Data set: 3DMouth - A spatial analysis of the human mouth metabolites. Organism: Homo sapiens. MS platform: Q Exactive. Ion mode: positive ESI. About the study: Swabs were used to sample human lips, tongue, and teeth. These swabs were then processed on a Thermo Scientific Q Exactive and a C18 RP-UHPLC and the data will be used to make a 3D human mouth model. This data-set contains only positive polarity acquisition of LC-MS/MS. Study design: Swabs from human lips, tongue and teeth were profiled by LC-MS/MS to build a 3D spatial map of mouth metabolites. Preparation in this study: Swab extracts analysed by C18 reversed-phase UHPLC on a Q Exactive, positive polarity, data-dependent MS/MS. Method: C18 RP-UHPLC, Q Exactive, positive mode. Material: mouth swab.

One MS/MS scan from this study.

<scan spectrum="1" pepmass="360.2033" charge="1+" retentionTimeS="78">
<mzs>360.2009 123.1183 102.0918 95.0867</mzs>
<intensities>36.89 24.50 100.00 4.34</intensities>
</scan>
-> Ion C17H30NO7+, likely [M+H]+ of C17H29NO7; structure open. This scan alone may not settle the call. Estimated probability 0.86.
Candidates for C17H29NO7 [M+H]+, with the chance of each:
  0.11 CC1(C)CC(OC(=O)CC(CC(=O)O)C(=O)O)CC(C)(C)N1CCO (in silico)
  0.89 not listed
Peak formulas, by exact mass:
  360.2009 precursor
  123.1183 C9H15+
  102.0918 C5H12NO+
  95.0867 C7H11+
